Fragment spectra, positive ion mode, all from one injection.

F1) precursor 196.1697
196.170	1.000 = precursor
55.055	0.227 = C4H7+
67.054	0.116 = C5H7+
81.070	0.104 = C6H9+
91.923	0.082
95.085	0.077 = C7H11+
69.070	0.064 = C5H9+
55.018	0.055 = C3H3O+
84.044	0.053 = C4H6NO+
79.054	0.032 = C6H7+
93.070	0.030 = C7H9+
53.003	0.028 = C3HO+
83.085	0.024 = C6H11+
57.070	0.016 = C4H9+
Interpretation: C12H22NO+; most likely C12H21NO as [M+H]+. No structure assigned. (p = 0.73). Retention time: 12.1 min.
Chance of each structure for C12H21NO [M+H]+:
  5-[(E)-oct-1-enyl]pyrrolidin-2-one, CCCCCCC=CC1CCC(=O)N1 (0.16)
  other (0.84)

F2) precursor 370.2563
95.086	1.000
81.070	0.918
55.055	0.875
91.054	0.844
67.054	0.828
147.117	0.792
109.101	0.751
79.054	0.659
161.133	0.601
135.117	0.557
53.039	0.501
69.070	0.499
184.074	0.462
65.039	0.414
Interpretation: Fragments with one fitting formula: 161.133 C12H17+, 147.117 C11H15+, 135.117 C10H15+, 109.101 C8H13+, 95.086 C7H11+, 91.054 C7H7+, 81.070 C6H9+, 79.054 C6H7+, 69.070 C5H9+, 67.054 C5H7+, 65.039 C5H5+, 55.055 C4H7+, 53.039 C4H5+. Tentative formulas, best first: C18H37NNaO5+ (score 0.12, explains 100%). Retention time: 12.1 min.

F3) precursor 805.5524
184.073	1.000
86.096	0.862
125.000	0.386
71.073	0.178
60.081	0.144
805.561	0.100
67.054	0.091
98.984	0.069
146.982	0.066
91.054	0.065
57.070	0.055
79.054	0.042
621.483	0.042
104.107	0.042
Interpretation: Fragments with one fitting formula: 91.054 C7H7+, 86.096 C5H12N+, 67.054 C5H7+, 60.081 C3H10N+, 57.070 C4H9+. Retention time: 12.3 min.

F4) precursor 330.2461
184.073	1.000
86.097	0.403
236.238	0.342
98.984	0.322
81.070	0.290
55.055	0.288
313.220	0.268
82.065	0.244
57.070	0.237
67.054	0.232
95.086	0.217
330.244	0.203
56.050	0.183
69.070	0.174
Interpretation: Mass differences fit NH3 to 313.220. Fragments with one fitting formula: 95.086 C7H11+, 86.097 C5H12N+, 82.065 C5H8N+, 81.070 C6H9+, 69.070 C5H9+, 67.054 C5H7+, 57.070 C4H9+, 56.050 C3H6N+, 55.055 C4H7+. Retention time: 12.4 min.

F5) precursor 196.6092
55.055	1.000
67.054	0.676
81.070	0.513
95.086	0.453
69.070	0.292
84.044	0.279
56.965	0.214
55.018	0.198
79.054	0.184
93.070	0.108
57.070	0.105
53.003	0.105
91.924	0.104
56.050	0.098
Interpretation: Unassigned. Retention time: 12.4 min.

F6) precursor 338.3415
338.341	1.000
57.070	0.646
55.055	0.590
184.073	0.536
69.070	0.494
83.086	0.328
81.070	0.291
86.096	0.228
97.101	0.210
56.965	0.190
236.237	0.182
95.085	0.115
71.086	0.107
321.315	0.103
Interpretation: Mass differences fit NH3 to 321.315. Fragments with one fitting formula: 97.101 C7H13+, 95.085 C7H11+, 86.096 C5H12N+, 83.086 C6H11+, 81.070 C6H9+, 71.086 C5H11+, 69.070 C5H9+, 57.070 C4H9+, 55.055 C4H7+. Retention time: 12.5 min.

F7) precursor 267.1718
98.984	1.000 = H4O4P+
57.070	0.174 = C4H9+
56.965	0.145
155.046	0.096 = C4H12O4P+
95.086	0.064 = C7H11+
71.085	0.063 = C5H11+
67.055	0.049 = C5H7+
81.070	0.048 = C6H9+
55.055	0.032
116.994	0.024
53.003	0.021
220.906	0.021
85.101	0.021
83.085	0.020
Interpretation: [M+H]+ of C12H27O4P, probably Tributyl phosphate, CCCCOP(=O)(OCCCC)OCCCC. (p = 0.86). Retention time: 12.5 min.
Chance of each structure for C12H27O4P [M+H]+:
  Tributyl phosphate, CCCCOP(=O)(OCCCC)OCCCC (0.86)
  other (0.14)

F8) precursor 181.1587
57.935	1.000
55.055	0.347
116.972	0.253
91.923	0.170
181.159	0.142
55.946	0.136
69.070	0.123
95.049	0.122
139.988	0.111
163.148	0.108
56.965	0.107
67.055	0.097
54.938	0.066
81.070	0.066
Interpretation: Ion formula probably C12H21O+. Much of the strong signal is not assigned to this ion. Retention time: 12.6 min.

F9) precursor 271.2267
59.931	1.000
57.070	0.858 = C4H9+
191.997	0.479
57.935	0.459
71.086	0.409 = C5H11+
81.070	0.376 = C6H9+
95.086	0.371 = C7H11+
55.055	0.292 = C4H7+
69.070	0.272 = C5H9+
83.085	0.252 = C6H11+
67.054	0.230 = C5H7+
85.101	0.195 = C6H13+
271.227	0.178 = precursor
109.101	0.175 = C8H13+
Interpretation: Ion formula probably C16H31O3+. (p = 0.54). Retention time: 12.7 min.

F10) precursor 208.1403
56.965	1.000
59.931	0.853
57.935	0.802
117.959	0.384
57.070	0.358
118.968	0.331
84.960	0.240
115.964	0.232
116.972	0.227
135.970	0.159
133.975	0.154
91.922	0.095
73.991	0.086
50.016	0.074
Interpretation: No annotation. Retention time: 12.7 min.

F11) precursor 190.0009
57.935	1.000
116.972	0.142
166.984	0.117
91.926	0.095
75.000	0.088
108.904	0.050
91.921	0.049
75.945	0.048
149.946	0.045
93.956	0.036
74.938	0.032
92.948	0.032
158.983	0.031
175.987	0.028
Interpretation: Reads as inorganic or metal-containing ion. (p = 0.80). Retention time: 13.0 min.

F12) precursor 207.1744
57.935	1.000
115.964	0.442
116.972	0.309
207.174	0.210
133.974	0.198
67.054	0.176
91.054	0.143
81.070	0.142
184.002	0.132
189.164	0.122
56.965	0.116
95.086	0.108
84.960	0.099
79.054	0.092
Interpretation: C14H23O+; most likely C14H22O as [M+H]+. No structure assigned. Much of the strong signal is not assigned to this ion. Retention time: 13.1 min.

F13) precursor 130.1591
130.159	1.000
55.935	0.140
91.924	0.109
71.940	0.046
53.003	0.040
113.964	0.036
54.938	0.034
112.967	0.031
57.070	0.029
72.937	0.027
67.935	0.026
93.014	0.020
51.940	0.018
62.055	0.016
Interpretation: Ion formula probably C8H20N+. Retention time: 13.4 min.

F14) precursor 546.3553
184.073	1.000
86.096	0.314 = C5H12N+
71.073	0.241
98.984	0.214
546.356	0.189 = precursor
125.000	0.148
60.081	0.119 = C3H10N+
104.107	0.099 = C5H14NO+
56.050	0.027
Interpretation: Ion formula probably C26H54NNaO7P+. This ion alone may not settle the call. (p = 0.80). Retention time: 13.4 min.

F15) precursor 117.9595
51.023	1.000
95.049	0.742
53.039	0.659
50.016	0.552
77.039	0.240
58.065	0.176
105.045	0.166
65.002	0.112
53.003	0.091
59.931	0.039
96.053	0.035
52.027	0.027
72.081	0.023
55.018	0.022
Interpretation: Unassigned. Retention time: 13.6 min.

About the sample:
Sample origin: Homo sapiens
Mass spectrometer: Q Exactive
Sample: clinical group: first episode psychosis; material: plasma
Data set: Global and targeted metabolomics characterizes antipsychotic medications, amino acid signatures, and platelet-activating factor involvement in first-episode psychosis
